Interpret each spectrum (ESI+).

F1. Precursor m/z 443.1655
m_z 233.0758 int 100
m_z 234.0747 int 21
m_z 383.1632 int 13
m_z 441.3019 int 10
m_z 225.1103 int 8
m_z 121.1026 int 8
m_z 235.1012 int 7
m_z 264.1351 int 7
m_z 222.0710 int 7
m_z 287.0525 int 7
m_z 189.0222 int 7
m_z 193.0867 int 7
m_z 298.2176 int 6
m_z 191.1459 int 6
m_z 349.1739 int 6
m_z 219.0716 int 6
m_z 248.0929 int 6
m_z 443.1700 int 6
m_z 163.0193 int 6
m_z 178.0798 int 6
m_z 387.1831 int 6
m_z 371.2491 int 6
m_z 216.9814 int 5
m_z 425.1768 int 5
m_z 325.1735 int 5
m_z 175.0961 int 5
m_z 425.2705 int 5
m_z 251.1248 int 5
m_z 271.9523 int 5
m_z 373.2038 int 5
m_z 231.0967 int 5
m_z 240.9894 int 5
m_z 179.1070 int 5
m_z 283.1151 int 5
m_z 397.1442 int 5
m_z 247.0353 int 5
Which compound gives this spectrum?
Ion formula C22H28NaO8+; adduct and structure open. This scan alone may not settle the call. Much of the strong signal is not assigned to this ion. Eluted at 3.3 min.

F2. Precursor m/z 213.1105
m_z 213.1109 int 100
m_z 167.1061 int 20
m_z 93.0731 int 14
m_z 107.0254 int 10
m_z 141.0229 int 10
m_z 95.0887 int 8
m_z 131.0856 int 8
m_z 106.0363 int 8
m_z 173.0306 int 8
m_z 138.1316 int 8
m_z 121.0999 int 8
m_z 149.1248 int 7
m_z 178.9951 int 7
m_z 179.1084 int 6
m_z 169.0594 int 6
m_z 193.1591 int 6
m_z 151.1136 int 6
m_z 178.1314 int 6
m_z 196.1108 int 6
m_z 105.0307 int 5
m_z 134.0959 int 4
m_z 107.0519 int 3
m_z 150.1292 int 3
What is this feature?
Ion formula C11H17O4+; adduct and structure open. This scan alone may not settle the call. Eluted at 3.2 min.

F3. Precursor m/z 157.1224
m_z 139.1118 int 100 label C9H15O+ loss of H2O
m_z 157.1239 int 29 label precursor
m_z 121.1043 int 16
m_z 93.0659 int 10
m_z 97.0857 int 7
m_z 95.0873 int 6 label C7H11+ loss of C2H6O2
m_z 97.1032 int 6
m_z 138.0415 int 5
m_z 125.0044 int 5
m_z 96.0915 int 5
m_z 83.0387 int 4
m_z 140.1111 int 4
m_z 101.0587 int 4
Annotation?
Likely formula C9H16O2 ([M+H]+, ion C9H17O2+). This scan alone may not settle the call. (p = 0.92). Eluted at 3.2 min.
Chance of each structure for C9H16O2 [M+H]+: Delta-nonalactone, CCCCC1CCCC(=O)O1 (0.22); -Nonanolactone, CCCCCC1CCC(=O)O1 (0.07); 3-Methyl-4-octanolide, CCCCC1OC(=O)CC1C (0.05); not listed (0.66)

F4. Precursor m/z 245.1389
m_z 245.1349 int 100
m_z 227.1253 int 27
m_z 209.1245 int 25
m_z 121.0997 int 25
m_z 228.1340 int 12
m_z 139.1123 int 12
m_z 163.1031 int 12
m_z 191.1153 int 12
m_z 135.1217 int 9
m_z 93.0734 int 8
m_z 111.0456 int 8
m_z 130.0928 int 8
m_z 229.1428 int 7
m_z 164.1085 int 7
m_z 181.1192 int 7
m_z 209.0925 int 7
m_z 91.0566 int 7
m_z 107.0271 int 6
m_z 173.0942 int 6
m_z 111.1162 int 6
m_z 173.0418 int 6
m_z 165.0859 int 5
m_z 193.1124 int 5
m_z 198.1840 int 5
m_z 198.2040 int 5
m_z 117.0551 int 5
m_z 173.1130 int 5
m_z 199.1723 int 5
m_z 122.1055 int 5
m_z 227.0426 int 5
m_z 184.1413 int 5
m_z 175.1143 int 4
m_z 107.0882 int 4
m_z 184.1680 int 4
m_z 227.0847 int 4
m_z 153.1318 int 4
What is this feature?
Low-mass fragments fit 111.1162 C8H15+, 111.0456 C6H7O2+. Eluted at 3.2 min.

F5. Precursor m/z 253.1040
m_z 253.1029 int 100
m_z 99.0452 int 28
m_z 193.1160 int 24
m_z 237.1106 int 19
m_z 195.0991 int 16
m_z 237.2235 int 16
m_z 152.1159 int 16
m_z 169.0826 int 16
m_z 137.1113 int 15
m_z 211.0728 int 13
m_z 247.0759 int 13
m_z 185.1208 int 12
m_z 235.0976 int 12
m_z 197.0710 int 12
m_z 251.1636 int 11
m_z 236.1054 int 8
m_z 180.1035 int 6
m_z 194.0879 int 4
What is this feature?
Best ion formula, uncertain: C11H18NaO5+. Another ion of the same compound would help confirm this. Eluted at 3.4 min.

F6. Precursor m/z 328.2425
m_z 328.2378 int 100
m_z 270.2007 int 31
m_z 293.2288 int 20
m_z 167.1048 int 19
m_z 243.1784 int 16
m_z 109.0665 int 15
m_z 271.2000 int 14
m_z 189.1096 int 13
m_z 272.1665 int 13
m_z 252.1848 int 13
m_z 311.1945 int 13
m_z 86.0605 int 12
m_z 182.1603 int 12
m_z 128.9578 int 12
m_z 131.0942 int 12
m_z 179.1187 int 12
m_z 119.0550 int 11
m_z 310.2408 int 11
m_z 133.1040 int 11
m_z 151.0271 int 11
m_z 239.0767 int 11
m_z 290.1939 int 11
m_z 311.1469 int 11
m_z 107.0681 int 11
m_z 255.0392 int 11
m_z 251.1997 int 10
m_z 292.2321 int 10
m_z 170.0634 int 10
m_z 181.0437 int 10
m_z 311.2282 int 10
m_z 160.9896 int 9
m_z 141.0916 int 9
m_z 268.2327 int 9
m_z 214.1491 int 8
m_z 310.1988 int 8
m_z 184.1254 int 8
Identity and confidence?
Low-mass fragments fit 109.0665 C7H9O+, 86.0605 C4H8NO+. Eluted at 3.2 min.

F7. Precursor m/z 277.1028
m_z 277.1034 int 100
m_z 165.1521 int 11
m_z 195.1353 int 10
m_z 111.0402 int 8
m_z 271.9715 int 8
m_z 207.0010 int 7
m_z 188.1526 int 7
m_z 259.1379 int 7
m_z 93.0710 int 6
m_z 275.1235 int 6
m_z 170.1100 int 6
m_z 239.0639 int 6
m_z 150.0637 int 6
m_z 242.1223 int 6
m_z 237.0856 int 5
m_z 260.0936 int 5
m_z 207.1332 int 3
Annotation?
Ion formula C13H18NaO5+; adduct and structure open. Another ion of the same compound would help confirm this. Eluted at 3.5 min.

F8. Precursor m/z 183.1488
m_z 183.1471 int 100
m_z 156.1374 int 56 label C9H18NO+ loss of HCN
m_z 157.1403 int 9
m_z 127.0708 int 6
m_z 155.8575 int 5
m_z 155.0667 int 5
m_z 165.0709 int 4
m_z 99.0870 int 4
m_z 123.0779 int 4
m_z 167.8019 int 4
m_z 173.2234 int 4
m_z 143.9194 int 3
m_z 137.0765 int 3
Which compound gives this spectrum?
Likely formula C10H18N2O ([M+H]+, ion C10H19N2O+). This scan alone may not settle the call. (p = 0.92). Eluted at 3.3 min.

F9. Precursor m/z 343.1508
m_z 163.0741 int 100 label C10H11O2+
m_z 105.0358 int 20
m_z 164.0792 int 19
m_z 149.1006 int 8
m_z 325.2097 int 6
m_z 123.0716 int 6
m_z 341.2230 int 6
m_z 174.1214 int 5
m_z 229.1406 int 5
m_z 173.1165 int 5 label C9H17O3+
m_z 271.1855 int 5
m_z 181.0462 int 5
m_z 212.1361 int 5
m_z 284.1624 int 5
m_z 191.0672 int 5
m_z 137.0542 int 5
m_z 186.1031 int 5
m_z 305.1797 int 5
m_z 86.0996 int 4
m_z 251.1067 int 4 label C17H15O2+ loss of C3H8O3
m_z 263.1557 int 4
m_z 243.1291 int 4
m_z 308.2209 int 4
m_z 341.1920 int 4
m_z 195.0383 int 4
m_z 197.0785 int 4
m_z 157.0726 int 4
m_z 93.0699 int 4
m_z 235.0582 int 4
m_z 197.0318 int 4
m_z 211.1100 int 4
m_z 264.1032 int 4
m_z 273.1780 int 4
m_z 162.0906 int 4
m_z 264.0661 int 4
m_z 321.0983 int 4
Which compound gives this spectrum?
[M+H]+ of C20H22O5; probably Di(propylene glycol) dibenzoate, CC(COCC(C)OC(=O)c1ccccc1)OC(=O)c1ccccc1 or a near isomer. (p = 0.75). Eluted at 3.4 min.
Chance of each structure for C20H22O5 [M+H]+: Di(propylene glycol) dibenzoate, CC(COCC(C)OC(=O)c1ccccc1)OC(=O)c1ccccc1 (0.43); 2-(2-benzoyloxypropoxy)propyl benzoate, CC(COC(=O)c1ccccc1)OCC(C)OC(=O)c1ccccc1 (0.06); 3-(3-benzoyloxypropoxy)propyl benzoate, O=C(OCCCOCCCOC(=O)c1ccccc1)c1ccccc1 (0.04); not listed (0.47)

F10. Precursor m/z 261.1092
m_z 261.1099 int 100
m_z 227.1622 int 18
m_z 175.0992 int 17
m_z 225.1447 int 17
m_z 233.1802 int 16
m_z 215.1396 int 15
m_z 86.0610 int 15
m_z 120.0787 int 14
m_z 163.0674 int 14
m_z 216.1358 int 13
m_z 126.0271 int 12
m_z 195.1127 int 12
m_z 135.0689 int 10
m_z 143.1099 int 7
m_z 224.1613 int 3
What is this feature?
Best ion formula, uncertain: C13H18NaO4+. Another ion of the same compound would help confirm this. Eluted at 3.4 min.

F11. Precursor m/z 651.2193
m_z 337.0986 int 100
m_z 338.1051 int 41
m_z 337.0388 int 11
m_z 325.0652 int 10
m_z 309.1541 int 10 label C13H25O8+
m_z 349.1704 int 10
m_z 265.0875 int 9
m_z 421.1508 int 9
m_z 181.0841 int 9
m_z 341.0628 int 9
m_z 285.0543 int 8
m_z 532.1848 int 8
m_z 181.0336 int 8 label C5H9O7+
m_z 251.1234 int 8 label C12H20NaO4+
m_z 313.1032 int 8
m_z 493.1107 int 8
m_z 649.3068 int 8
m_z 279.0966 int 7 label C16H16NaO3+
m_z 341.0896 int 7 label C15H17O9+
m_z 341.0263 int 7
m_z 287.0576 int 7 label C15H11O6+
m_z 439.1871 int 7
m_z 596.1251 int 7
m_z 409.2435 int 7
m_z 338.0214 int 7
m_z 335.1816 int 6
m_z 564.0463 int 6
m_z 181.0566 int 6
m_z 449.1336 int 6
m_z 343.1266 int 6
m_z 521.2434 int 6
m_z 308.1044 int 6
m_z 329.2080 int 6
m_z 307.0741 int 6
m_z 325.0349 int 6
m_z 325.1177 int 6 label C21H18NaO2+
Best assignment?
Ion formula C36H36NaO10+; adduct and structure open. This scan alone may not settle the call. (p = 0.95). Eluted at 3.3 min.

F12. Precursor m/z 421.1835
m_z 149.0597 int 100 label C9H9O2+
m_z 211.0914 int 77
m_z 105.0339 int 19 label C7H5O+
m_z 212.1027 int 9
m_z 150.0643 int 9
m_z 401.1653 int 6
m_z 247.0505 int 5
m_z 167.0405 int 5
m_z 151.0499 int 5
m_z 247.0771 int 5
m_z 367.1967 int 4
m_z 419.2017 int 4
m_z 181.0558 int 4
m_z 235.0872 int 4
m_z 401.1132 int 4
m_z 288.1497 int 4
m_z 212.0708 int 4
m_z 138.0740 int 4
m_z 224.1365 int 4
m_z 163.0643 int 3
m_z 309.1317 int 3
m_z 268.0374 int 3
m_z 213.1543 int 3
m_z 234.0216 int 3
m_z 235.0162 int 3
m_z 261.1348 int 3
m_z 257.1462 int 3
m_z 405.1768 int 3
m_z 134.0419 int 3
m_z 267.0630 int 3
m_z 396.0309 int 3
m_z 199.0560 int 3
m_z 270.1423 int 3
m_z 187.1385 int 3
m_z 149.0219 int 3
m_z 233.0601 int 3
Best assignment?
[2M+H]+ of C11H14O4; best candidate, uncertain: 2-(2-Hydroxyethoxy)ethyl benzoate, O=C(OCCOCCO)c1ccccc1. Another ion of the same compound would help confirm this. (p = 0.69). Eluted at 3.3 min.

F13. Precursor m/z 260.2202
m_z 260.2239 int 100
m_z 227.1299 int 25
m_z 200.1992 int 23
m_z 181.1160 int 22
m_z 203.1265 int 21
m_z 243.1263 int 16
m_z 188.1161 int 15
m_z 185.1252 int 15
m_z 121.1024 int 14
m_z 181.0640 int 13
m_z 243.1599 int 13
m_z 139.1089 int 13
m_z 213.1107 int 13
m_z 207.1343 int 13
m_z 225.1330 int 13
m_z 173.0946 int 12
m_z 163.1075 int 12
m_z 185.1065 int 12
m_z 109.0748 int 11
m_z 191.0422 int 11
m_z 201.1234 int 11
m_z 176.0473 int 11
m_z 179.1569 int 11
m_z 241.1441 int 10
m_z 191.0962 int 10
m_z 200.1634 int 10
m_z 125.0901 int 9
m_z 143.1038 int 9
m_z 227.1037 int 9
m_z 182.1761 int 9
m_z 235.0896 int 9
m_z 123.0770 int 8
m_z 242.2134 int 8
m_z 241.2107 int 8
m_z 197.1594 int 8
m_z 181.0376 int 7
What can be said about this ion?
Ion formula C14H30NO3+; adduct and structure open. This scan alone may not settle the call. Much of the strong signal is not assigned to this ion. Eluted at 3.3 min.

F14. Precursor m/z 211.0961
m_z 149.0603 int 100 label C9H9O2+ loss of C2H6O2
m_z 105.0325 int 17 label C7H5O+
m_z 192.1115 int 15
m_z 195.1003 int 13
m_z 167.1111 int 11
m_z 150.0499 int 11
m_z 132.0854 int 10
m_z 189.1143 int 9
m_z 81.9968 int 9
m_z 193.1158 int 9
m_z 163.0213 int 8
m_z 112.0438 int 8
m_z 111.0341 int 7
m_z 149.0252 int 7 label C8H5O3+ loss of C3H10O
m_z 119.0891 int 6
m_z 167.0834 int 6
m_z 149.0977 int 5 label C10H13O+ loss of CH2O3
m_z 174.1018 int 5
m_z 193.1468 int 5
m_z 211.0974 int 4 label precursor
m_z 154.1331 int 3
Which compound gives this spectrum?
[M+H]+ of C11H14O4; best candidate, uncertain: 2-(2-Hydroxyethoxy)ethyl benzoate, O=C(OCCOCCO)c1ccccc1. (p = 0.60). Eluted at 3.3 min.
Chance of each structure for C11H14O4 [M+H]+: 2-(2-Hydroxyethoxy)ethyl benzoate, O=C(OCCOCCO)c1ccccc1 (0.60); not listed (0.40)

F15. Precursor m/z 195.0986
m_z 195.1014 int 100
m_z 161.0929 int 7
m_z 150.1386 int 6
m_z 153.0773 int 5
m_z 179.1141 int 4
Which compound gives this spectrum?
Ion formula C9H16NaO3+; adduct and structure open. Another ion of the same compound would help confirm this. Eluted at 3.4 min.

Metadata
Organism or sample type: Homo sapiens
Instrument: maXis
Method: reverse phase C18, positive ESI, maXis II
Clinical group: deceased
Treatment: decomposition of donor body outdoors
Extract: 80% methanol
Material: skin swab
Study: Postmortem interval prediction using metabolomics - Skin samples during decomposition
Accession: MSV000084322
